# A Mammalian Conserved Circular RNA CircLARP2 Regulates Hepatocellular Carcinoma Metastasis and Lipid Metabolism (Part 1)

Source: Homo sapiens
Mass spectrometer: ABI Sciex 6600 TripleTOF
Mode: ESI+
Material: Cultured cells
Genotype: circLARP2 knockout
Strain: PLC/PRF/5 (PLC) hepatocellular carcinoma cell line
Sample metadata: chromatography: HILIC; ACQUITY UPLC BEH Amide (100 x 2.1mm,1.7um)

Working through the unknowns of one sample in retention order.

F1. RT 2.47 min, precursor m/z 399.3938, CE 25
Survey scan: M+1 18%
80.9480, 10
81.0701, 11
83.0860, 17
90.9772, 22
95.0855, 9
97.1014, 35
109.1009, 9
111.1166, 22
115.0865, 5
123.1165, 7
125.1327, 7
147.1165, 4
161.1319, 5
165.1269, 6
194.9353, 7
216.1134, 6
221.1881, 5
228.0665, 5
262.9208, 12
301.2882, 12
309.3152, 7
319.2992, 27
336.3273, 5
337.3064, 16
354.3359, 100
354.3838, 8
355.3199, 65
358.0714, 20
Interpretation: Ion formula probably C24H51N2O2+. Another ion of the same compound would help confirm this. Estimated probability 0.67.
Peak formulas, by exact mass: 354.3359: C22H44NO2+ | 336.3273: C22H42NO+ | 309.3152: C21H41O+ | 165.1269: C11H17O+ | 161.1319: C12H17+ | 147.1165: C11H15+ | 125.1327: C9H17+ | 123.1165: C9H15+ | 115.0865: C5H11N2O+ | 111.1166: C8H15+ | 109.1009: C8H13+ | 97.1014: C7H13+ | 95.0855: C7H11+ | 83.0860: C6H11+ | 81.0701: C6H9+

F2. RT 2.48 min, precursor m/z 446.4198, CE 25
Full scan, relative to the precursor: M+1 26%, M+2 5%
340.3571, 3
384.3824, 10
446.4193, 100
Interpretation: C26H56NO4+; most likely C26H55NO4 as [M+H]+. No structure assigned.

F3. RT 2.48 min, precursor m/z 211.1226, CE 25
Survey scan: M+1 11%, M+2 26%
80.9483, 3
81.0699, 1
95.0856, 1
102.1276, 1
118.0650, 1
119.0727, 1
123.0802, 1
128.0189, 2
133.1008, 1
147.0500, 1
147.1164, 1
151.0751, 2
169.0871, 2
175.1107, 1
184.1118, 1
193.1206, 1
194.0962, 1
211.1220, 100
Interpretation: Ion formula probably C14H15N2+.

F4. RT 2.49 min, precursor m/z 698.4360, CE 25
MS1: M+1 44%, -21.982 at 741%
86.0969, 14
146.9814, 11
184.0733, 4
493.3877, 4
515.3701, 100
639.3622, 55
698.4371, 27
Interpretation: Ion formula probably C35H66NNaO9P+.
Peak formulas, by exact mass: 698.4371: precursor | 639.3622: C32H57NaO9P+ | 146.9814: C2H5NaO4P+ | 86.0969: C5H12N+

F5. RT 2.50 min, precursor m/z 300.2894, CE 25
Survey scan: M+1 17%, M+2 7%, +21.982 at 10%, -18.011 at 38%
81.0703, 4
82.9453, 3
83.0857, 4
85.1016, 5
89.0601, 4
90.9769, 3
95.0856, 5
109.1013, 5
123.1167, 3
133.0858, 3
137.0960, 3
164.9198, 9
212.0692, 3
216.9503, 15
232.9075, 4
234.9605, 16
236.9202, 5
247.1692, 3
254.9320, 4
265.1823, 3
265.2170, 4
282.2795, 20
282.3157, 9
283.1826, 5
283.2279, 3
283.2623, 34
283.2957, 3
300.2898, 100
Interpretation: Ion formula C18H38NO2+; adduct and structure open.

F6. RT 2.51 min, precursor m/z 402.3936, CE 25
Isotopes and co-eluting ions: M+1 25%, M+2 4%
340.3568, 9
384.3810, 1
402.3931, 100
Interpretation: C24H52NO3+; most likely C24H51NO3 as [M+H]+. No structure assigned. Class: Organonitrogen compounds. Estimated probability 0.95.
Peak formulas, by exact mass: 402.3931: precursor | 340.3568: C22H46NO+
Ranked candidates for C24H51NO3 [M+H]+: 2-[2-(2-hydroxyethoxy)ethyl-octadecylamino]ethanol, CCCCCCCCCCCCCCCCCCN(CCO)CCOCCO (49%) | none of these (51%)

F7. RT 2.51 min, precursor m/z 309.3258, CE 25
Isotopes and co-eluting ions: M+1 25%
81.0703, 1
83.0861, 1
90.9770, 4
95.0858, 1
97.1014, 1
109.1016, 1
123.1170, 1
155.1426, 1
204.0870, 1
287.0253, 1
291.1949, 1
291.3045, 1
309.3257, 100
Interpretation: Ion formula C20H41N2+; adduct and structure open. Another ion of the same compound would help confirm this.

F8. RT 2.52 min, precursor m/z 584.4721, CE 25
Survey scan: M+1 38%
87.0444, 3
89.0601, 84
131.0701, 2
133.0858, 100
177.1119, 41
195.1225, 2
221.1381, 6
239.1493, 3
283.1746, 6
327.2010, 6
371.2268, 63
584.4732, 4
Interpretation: Tentatively CCCCCCCCCCCCCCOCCOCCOCCOCCOCCOCCOCCOCCO or a related isomer (C30H62O9, [M+NH4]+). Class: Organooxygen compounds. Estimated probability 0.59.
Peak formulas, by exact mass: 584.4732: precursor | 371.2268: C16H35O9+ | 327.2010: C14H31O8+ | 283.1746: C12H27O7+ | 221.1381: C10H21O5+ | 177.1119: C8H17O4+ | 133.0858: C6H13O3+ | 89.0601: C4H9O2+
Ranked candidates for C30H62O9 [M+NH4]+: CCCCCCCCCCCCCCOCCOCCOCCOCCOCCOCCOCCOCCO (59%) | none of these (41%)

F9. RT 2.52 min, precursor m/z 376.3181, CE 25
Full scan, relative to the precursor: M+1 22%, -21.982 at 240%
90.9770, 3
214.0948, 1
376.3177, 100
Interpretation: Ion formula C22H43NNaO2+; adduct and structure open. Another ion of the same compound would help confirm this.

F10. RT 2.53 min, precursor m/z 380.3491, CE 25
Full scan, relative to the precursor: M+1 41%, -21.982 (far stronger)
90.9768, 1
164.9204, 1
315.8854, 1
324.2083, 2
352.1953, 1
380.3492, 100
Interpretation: Ion formula probably C22H47NNaO2+. Another ion of the same compound would help confirm this.

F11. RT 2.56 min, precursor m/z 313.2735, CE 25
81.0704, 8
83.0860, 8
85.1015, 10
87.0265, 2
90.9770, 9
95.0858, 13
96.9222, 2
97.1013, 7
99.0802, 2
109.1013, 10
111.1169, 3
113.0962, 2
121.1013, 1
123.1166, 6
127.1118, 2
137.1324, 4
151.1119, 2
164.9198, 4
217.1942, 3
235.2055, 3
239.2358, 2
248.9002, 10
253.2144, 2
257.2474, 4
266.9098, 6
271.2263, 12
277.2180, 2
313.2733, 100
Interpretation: A weak lead: MG 16:0, C19H38O4, [M+H-H2O]+. Estimated probability 0.69.
Peak formulas, by exact mass: 313.2733: precursor | 271.2263: C16H31O3+ | 257.2474: C16H33O2+ | 235.2055: C16H27O+ | 217.1942: C16H25+ | 151.1119: C10H15O+ | 137.1324: C10H17+ | 127.1118: C8H15O+ | 123.1166: C9H15+ | 121.1013: C9H13+ | 113.0962: C7H13O+ | 111.1169: C8H15+ | 109.1013: C8H13+ | 99.0802: C6H11O+ | 97.1013: C7H13+ | 95.0858: C7H11+ | 85.1015: C6H13+ | 83.0860: C6H11+ | 81.0704: C6H9+

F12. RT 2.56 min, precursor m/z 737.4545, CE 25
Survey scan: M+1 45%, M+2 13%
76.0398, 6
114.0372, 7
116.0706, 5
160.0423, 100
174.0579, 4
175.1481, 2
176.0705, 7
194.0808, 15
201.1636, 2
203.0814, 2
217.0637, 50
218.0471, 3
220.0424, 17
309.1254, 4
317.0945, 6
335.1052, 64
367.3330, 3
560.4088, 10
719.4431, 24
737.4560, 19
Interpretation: Small ions: 116.0706 C5H10NO2+, 76.0398 C2H6NO2+.

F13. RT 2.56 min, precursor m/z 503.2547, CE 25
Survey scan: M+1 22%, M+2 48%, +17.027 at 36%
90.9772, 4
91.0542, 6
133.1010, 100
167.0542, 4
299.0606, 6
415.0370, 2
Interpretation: Formula candidates: C18H39N4O12+, score 0.13. Small ions: 133.1010 C10H13+, 91.0542 C7H7+.

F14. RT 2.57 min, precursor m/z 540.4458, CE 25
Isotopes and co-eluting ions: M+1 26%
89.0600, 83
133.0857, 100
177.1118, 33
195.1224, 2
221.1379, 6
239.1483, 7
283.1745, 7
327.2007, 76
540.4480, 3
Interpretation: Tentatively CCCCCCCCCCCCCCOCCOCCOCCOCCOCCOCCOCCO or a related isomer (C28H58O8, [M+NH4]+). Class: Organooxygen compounds. Estimated probability 0.60.
Peak formulas, by exact mass: 540.4480: precursor | 327.2007: C14H31O8+ | 283.1745: C12H27O7+ | 239.1483: C10H23O6+
Ranked candidates for C28H58O8 [M+NH4]+: CCCCCCCCCCCCCCOCCOCCOCCOCCOCCOCCOCCO (60%) | none of these (40%)

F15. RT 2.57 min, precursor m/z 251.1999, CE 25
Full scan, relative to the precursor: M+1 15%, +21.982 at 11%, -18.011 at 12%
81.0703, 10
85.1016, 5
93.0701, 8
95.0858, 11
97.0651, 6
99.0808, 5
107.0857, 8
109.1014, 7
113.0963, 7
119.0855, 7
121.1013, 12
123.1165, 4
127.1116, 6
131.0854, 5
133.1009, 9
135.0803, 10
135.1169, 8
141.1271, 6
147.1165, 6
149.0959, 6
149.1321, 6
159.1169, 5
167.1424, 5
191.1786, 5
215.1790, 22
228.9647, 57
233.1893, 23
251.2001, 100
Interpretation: Ion formula C16H27O2+; adduct and structure open. Estimated probability 1.00.
Peak formulas, by exact mass: 251.2001: precursor | 233.1893: C16H25O+ | 215.1790: C16H23+ | 191.1786: C14H23+ | 167.1424: C11H19O+ | 149.1321: C11H17+ | 149.0959: C10H13O+ | 147.1165: C11H15+ | 141.1271: C9H17O+ | 135.1169: C10H15+ | 135.0803: C9H11O+ | 133.1009: C10H13+ | 131.0854: C10H11+ | 127.1116: C8H15O+ | 123.1165: C9H15+ | 121.1013: C9H13+ | 119.0855: C9H11+ | 113.0963: C7H13O+ | 109.1014: C8H13+ | 107.0857: C8H11+ | 99.0808: C6H11O+ | 97.0651: C6H9O+ | 95.0858: C7H11+ | 93.0701: C7H9+ | 85.1016: C6H13+ | 81.0703: C6H9+

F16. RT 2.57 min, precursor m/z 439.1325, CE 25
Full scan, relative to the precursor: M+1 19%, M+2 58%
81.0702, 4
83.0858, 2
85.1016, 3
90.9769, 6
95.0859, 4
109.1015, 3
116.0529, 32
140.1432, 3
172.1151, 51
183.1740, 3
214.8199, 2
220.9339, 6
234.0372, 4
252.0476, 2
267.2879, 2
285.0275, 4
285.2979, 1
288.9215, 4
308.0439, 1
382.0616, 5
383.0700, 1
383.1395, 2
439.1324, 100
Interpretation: Small ions: 140.1432 C9H18N+, 109.1015 C8H13+, 95.0859 C7H11+, 85.1016 C6H13+, 81.0702 C6H9+.

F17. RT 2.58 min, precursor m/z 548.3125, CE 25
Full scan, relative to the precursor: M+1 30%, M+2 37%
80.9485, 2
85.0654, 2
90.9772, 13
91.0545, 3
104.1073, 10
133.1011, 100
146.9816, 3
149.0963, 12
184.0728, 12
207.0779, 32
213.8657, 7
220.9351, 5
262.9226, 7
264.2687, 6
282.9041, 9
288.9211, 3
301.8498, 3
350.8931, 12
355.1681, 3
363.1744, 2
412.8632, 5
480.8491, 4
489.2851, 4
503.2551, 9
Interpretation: Formula candidates: C31H47ClNO5+, score 0.13. Small ions: 149.0963 C10H13O+, 133.1011 C10H13+, 104.1073 C5H14NO+.

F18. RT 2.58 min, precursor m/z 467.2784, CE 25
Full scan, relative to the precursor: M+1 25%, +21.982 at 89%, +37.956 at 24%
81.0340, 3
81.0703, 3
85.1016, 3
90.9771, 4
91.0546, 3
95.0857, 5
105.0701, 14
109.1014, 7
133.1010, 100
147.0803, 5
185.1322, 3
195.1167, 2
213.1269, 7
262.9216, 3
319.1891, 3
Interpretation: Formula candidates: C29H39O5+, score 0.90. The first would be C29H38O5 as [M+H]+. If C29H39O5+: assigned ions: 213.1269 C15H17O+, 147.0803 C10H11O+, 133.1010 C10H13+, 109.1014 C8H13+, 105.0701 C8H9+, 95.0857 C7H11+.

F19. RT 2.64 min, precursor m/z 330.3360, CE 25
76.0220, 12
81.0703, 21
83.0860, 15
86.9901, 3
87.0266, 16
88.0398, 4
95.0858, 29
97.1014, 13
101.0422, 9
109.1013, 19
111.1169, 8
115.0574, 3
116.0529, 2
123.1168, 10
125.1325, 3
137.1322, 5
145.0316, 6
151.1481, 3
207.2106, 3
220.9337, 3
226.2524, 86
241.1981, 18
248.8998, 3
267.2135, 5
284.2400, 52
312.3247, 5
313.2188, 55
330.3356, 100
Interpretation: Ion formula probably C20H44NO2+. Estimated probability 0.50. The spectrum may be mixed.
Peak formulas, by exact mass: 330.3356: precursor | 226.2524: C15H32N+ | 137.1322: C10H17+ | 123.1168: C9H15+ | 111.1169: C8H15+ | 109.1013: C8H13+ | 97.1014: C7H13+ | 95.0858: C7H11+ | 83.0860: C6H11+ | 81.0703: C6H9+
